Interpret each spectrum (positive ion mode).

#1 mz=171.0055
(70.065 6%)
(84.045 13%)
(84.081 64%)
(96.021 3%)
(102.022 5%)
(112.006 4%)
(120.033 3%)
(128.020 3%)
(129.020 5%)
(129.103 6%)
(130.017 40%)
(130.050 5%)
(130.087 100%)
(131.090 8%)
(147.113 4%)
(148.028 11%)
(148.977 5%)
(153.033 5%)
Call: No formula scored well. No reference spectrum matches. Retention time: 0.4 min.

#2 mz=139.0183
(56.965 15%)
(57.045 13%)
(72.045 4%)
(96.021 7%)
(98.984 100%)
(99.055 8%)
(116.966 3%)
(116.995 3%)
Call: Low-mass fragments fit 57.045 C2H5N2+. No formula scored well. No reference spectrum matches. Retention time: 0.9 min.

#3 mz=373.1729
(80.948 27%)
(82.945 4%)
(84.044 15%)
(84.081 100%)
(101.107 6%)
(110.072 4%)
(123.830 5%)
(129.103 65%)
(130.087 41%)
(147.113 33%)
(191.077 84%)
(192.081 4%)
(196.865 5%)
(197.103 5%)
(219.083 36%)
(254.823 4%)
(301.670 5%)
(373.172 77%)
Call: Likely formula C15H24N4O7 ([M+H]+, ion C15H25N4O7+). This scan alone may not settle the call. Estimated probability 0.78. Retention time: 0.5 min.
Ranked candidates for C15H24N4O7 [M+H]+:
- Gln-Pro-Glu, NC(=O)CCC(N)C(=O)N1CCCC1C(=O)NC(CCC(=O)O)C(=O)O: 0.27
- not listed: 0.73

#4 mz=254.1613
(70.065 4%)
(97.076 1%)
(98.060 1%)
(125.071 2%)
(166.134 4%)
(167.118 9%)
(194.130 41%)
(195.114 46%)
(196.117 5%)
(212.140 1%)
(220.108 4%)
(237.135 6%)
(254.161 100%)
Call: Mass differences fit NH3 to 237.135. Assigned ions: 237.135 C11H17N4O2+, 195.114 C10H15N2O2+, 194.130 C10H16N3O+, 167.118 C9H15N2O+, 166.134 C9H16N3+, 70.065 C4H8N+. [M+H]+ of C11H19N5O2; a weak lead is Verpacamide A, NC(N)=NCCCC1NC(=O)C2CCCN2C1=O or something close to it. Likely class: Carboxylic acids and derivatives. Estimated probability 0.59. Retention time: 0.7 min.
Ranked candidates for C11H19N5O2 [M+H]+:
- Verpacamide A, NC(N)=NCCCC1NC(=O)C2CCCN2C1=O: 0.59
- not listed: 0.41

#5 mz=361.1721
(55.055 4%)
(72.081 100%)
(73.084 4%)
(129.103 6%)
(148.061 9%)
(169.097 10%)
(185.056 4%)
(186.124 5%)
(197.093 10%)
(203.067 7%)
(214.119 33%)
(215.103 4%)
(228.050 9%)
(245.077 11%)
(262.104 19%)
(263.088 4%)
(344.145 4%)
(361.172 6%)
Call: [M+H]+ of C14H24N4O7; a weak lead is Val-Asn-Glu, CC(C)C(N)C(=O)NC(CC(N)=O)C(=O)NC(CCC(=O)O)C(=O)O or something close to it. Estimated probability 0.60. Retention time: 0.6 min.
Ranked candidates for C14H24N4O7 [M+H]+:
- Val-Asn-Glu, CC(C)C(N)C(=O)NC(CC(N)=O)C(=O)NC(CCC(=O)O)C(=O)O: 0.60
- not listed: 0.40

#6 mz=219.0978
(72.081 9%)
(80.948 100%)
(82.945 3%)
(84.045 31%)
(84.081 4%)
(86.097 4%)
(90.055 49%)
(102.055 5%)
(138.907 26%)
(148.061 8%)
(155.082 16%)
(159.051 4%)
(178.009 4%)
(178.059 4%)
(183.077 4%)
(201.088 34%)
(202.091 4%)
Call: Mass differences fit H2O to 201.088, CH2O2 + H2O to 155.082, C5H7NO3 to 90.055. Likely formula C8H14N2O5 ([M+H]+, ion C8H15N2O5+). Likely class: Carboxylic acids and derivatives. Estimated probability 0.99. Retention time: 0.5 min.
Ranked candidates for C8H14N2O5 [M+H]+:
- r-glutamyl alanine, CC(NC(=O)C(N)CCC(=O)O)C(=O)O: 0.43
- Alanine glutamate, CC(N)C(=O)NC(CCC(=O)O)C(=O)O: 0.08
- not listed: 0.49

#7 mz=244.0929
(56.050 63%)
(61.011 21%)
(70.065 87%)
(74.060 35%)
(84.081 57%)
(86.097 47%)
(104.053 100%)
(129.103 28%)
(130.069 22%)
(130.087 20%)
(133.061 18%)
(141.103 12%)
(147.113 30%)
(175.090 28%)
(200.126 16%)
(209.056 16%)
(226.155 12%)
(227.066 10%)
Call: Mass differences fit H2O + NH3 to 209.056. Fragment formulas: 70.065 C4H8N+, 56.050 C3H6N+. Ion formula probably C9H14N3O5+. Estimated probability 0.81. Retention time: 0.6 min.

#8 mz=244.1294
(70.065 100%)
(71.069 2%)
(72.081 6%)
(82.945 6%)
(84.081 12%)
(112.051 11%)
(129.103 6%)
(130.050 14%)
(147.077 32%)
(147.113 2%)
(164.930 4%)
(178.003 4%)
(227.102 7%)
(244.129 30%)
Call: Peaks explained: 147.077 C5H11N2O3+, 70.065 C4H8N+. [M+H]+ of C10H17N3O4; probably Pro-Gln, NC(=O)CCC(NC(=O)C1CCCN1)C(=O)O or a near isomer. Likely class: Carboxylic acids and derivatives. Estimated probability 0.81. Retention time: 0.5 min.
Ranked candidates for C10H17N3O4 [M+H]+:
- Pro-Gln, NC(=O)CCC(NC(=O)C1CCCN1)C(=O)O: 0.81
- not listed: 0.19

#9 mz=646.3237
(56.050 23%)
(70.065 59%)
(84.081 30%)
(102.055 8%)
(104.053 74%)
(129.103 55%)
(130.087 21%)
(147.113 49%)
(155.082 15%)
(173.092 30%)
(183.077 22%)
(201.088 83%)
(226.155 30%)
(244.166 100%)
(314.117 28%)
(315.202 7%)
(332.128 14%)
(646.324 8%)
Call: [M+H]+ of C27H47N7O9S; probably CSCCC(NC(=O)C(C)NC(=O)C(N)CCC(=O)O)C(=O)NC(C)C(=O)N1CCCC1C(=O)NC(CCCCN)C(=O)O or a near isomer. Estimated probability 0.72. Retention time: 0.9 min.
Ranked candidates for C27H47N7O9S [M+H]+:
- CSCCC(NC(=O)C(C)NC(=O)C(N)CCC(=O)O)C(=O)NC(C)C(=O)N1CCCC1C(=O)NC(CCCCN)C(=O)O: 0.72
- not listed: 0.28

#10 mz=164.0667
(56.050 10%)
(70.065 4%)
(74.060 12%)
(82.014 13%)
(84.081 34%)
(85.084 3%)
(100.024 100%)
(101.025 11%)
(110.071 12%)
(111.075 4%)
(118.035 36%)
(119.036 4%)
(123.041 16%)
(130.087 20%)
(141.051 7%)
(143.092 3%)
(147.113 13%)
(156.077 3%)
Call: Reads as magnesium adduct ion (MgC6H10N3O+). Estimated probability 0.87. Retention time: 0.4 min.

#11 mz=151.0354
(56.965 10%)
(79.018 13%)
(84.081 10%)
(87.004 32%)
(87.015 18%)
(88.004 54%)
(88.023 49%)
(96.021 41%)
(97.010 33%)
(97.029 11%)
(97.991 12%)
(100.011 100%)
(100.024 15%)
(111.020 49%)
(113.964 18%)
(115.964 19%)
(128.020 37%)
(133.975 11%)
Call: Reads as magnesium adduct ion (MgC5H7N2O2+). This scan alone may not settle the call. Estimated probability 0.77. Retention time: 0.4 min.

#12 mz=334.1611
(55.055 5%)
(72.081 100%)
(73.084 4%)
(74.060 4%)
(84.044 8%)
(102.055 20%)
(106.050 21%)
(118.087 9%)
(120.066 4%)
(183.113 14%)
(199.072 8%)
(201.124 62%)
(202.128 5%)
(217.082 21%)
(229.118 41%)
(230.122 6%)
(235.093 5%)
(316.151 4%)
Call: Assigned ions: 229.118 C10H17N2O4+, 217.082 C8H13N2O5+, 201.124 C9H17N2O3+, 72.081 C4H10N+. [M+H]+ of C13H23N3O7; probably Val-Glu-Ser, CC(C)C(N)C(=O)NC(CCC(=O)O)C(=O)NC(CO)C(=O)O or a near isomer. Estimated probability 0.74. Retention time: 0.6 min.
Ranked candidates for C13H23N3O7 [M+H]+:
- Val-Glu-Ser, CC(C)C(N)C(=O)NC(CCC(=O)O)C(=O)NC(CO)C(=O)O: 0.74
- not listed: 0.26

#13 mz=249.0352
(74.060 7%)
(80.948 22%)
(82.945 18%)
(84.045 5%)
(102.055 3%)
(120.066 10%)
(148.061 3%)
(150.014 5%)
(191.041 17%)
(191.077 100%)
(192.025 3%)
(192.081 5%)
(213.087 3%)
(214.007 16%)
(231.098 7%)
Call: No formula scored well. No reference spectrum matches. Retention time: 0.5 min.

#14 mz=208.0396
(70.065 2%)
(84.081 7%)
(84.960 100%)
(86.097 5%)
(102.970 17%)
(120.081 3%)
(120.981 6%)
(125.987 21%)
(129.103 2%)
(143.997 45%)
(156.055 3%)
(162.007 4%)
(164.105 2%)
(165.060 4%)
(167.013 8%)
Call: Reads as calcium adduct ion (CaC7H10N3O2+). Estimated probability 0.80. Retention time: 0.8 min.

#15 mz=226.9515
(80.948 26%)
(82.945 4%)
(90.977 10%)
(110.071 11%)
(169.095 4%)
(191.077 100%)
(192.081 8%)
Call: Likely inorganic or metal-containing ion. Estimated probability 0.80. Retention time: 0.5 min.

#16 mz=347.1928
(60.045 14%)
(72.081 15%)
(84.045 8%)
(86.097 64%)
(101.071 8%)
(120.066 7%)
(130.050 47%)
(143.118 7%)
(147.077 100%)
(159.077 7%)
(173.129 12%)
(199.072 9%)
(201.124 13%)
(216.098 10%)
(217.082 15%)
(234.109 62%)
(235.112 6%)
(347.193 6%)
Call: [M+H]+ of C14H26N4O6; a weak lead is Ile-Ser-Gln, CCC(C)C(N)C(=O)NC(CO)C(=O)NC(CCC(N)=O)C(=O)O or something close to it. Likely class: Polypeptides. Estimated probability 0.51. Retention time: 0.7 min.
Ranked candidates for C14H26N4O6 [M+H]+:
- Ile-Ser-Gln, CCC(C)C(N)C(=O)NC(CO)C(=O)NC(CCC(N)=O)C(=O)O: 0.26
- not listed: 0.74

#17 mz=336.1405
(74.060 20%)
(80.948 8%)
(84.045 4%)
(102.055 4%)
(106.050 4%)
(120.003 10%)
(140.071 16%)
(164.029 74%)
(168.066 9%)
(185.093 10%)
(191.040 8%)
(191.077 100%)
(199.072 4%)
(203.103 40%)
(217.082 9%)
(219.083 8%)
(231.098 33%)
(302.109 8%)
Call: Ion formula C12H22N3O8+; adduct and structure open. Retention time: 0.5 min.

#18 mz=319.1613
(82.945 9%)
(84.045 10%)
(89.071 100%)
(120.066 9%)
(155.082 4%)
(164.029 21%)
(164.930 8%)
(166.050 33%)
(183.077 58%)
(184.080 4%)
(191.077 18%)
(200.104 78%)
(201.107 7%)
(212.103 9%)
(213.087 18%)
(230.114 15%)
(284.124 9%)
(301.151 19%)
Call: Mass differences fit H2O to 301.151. Fragment formulas: 301.151 C12H21N4O5+, 213.087 C9H13N2O4+, 200.104 C8H14N3O3+, 183.077 C8H11N2O3+, 166.050 C8H8NO3+, 89.071 C3H9N2O+. [M+H]+ of C12H22N4O6; a weak lead is Ala-Gln-Thr, CC(N)C(=O)NC(CCC(N)=O)C(=O)NC(C(=O)O)C(C)O or something close to it. Estimated probability 0.51. Retention time: 0.5 min.
Ranked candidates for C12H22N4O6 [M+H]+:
- Ala-Gln-Thr, CC(N)C(=O)NC(CCC(N)=O)C(=O)NC(C(=O)O)C(C)O: 0.22
- not listed: 0.78

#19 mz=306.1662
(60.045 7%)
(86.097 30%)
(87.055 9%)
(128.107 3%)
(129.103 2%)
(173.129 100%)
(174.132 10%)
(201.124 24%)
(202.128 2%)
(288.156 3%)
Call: Likely formula C12H23N3O6 ([M+H]+, ion C12H24N3O6+). Likely class: Polypeptides. Estimated probability 0.99. Retention time: 0.8 min.
Ranked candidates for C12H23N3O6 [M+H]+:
- Ser-Leu-Ser, CC(C)CC(NC(=O)C(N)CO)C(=O)NC(CO)C(=O)O: 0.16
- Ser-Ile-Ser, CCC(C)C(NC(=O)C(N)CO)C(=O)NC(CO)C(=O)O: 0.04
- not listed: 0.80

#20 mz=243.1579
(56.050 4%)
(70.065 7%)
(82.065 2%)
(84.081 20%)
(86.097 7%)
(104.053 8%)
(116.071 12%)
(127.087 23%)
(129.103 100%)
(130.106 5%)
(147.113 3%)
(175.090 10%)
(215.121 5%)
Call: Low-mass fragments fit 86.097 C5H12N+, 84.081 C5H10N+, 70.065 C4H8N+. Often a marker: 84.081 (lysine or pipecolate immonium); isomers are possible. No formula scored well. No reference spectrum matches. Retention time: 0.8 min.

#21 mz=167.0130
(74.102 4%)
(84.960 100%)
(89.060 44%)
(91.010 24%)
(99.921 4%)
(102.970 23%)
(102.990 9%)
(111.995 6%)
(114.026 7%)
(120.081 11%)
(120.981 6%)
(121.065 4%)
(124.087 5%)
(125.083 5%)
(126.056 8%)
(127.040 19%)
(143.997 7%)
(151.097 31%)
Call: No formula scored well. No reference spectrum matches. Retention time: 0.9 min.

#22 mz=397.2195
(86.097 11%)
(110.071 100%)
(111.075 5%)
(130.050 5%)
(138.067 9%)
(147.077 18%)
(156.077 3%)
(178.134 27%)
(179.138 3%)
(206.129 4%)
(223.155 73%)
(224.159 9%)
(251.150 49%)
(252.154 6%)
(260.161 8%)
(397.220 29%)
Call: [M+H]+ of C17H28N6O5; a weak lead is CC(C)CC(NC(=O)C(N)Cc1cnc[nH]1)C(=O)NC(CCC(N)=O)C(=O)O or something close to it. Likely class: Polypeptides. Estimated probability 0.52. Retention time: 0.6 min.
Ranked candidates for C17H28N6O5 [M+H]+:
- CC(C)CC(NC(=O)C(N)Cc1cnc[nH]1)C(=O)NC(CCC(N)=O)C(=O)O: 0.10
- CCC(C)C(NC(=O)C(N)Cc1cnc[nH]1)C(=O)NC(CCC(N)=O)C(=O)O: 0.04
- not listed: 0.86

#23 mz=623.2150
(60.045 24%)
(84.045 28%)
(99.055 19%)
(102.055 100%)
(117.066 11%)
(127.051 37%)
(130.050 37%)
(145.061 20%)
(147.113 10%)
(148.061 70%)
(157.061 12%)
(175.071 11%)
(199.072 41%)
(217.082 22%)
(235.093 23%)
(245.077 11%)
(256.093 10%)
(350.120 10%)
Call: Low-mass fragments fit 148.061 C5H10NO4+, 127.051 C5H7N2O2+, 102.055 C4H8NO2+. No formula scored well. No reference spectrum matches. Retention time: 0.6 min.

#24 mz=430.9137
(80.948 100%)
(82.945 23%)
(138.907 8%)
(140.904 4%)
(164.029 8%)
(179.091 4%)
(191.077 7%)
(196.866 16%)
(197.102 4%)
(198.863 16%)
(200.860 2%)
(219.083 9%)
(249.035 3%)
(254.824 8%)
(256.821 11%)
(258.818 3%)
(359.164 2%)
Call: Likely inorganic or metal-containing ion. Estimated probability 0.80. Retention time: 0.5 min.

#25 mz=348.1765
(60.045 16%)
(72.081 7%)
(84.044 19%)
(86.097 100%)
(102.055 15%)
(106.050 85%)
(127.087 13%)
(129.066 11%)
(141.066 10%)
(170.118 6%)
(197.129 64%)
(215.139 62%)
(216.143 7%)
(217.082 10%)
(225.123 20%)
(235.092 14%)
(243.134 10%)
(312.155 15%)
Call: Mass differences fit 2 H2O to 312.155. [M+H]+ of C14H25N3O7; a weak lead is Glu-Leu-Ser, CC(C)CC(NC(=O)C(N)CCC(=O)O)C(=O)NC(CO)C(=O)O or something close to it. Likely class: Polypeptides. Estimated probability 0.51. Retention time: 0.8 min.
Ranked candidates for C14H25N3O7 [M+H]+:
- Glu-Leu-Ser, CC(C)CC(NC(=O)C(N)CCC(=O)O)C(=O)NC(CO)C(=O)O: 0.05
- Leu-Glu-Ser, CC(C)CC(N)C(=O)NC(CCC(=O)O)C(=O)NC(CO)C(=O)O: 0.04
- Ile-Glu-Ser, CCC(C)C(N)C(=O)NC(CCC(=O)O)C(=O)NC(CO)C(=O)O: 0.04
- not listed: 0.87

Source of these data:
Species: Staphylococcus aureus
Mass spectrometer: Q Exactive
Preparation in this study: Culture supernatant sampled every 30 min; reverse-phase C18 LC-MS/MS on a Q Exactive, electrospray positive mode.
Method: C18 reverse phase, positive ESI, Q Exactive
Time: 150 min
Strain: USA300
Material: culture supernatant
Medium: cation-adjusted Mueller-Hinton broth
Project: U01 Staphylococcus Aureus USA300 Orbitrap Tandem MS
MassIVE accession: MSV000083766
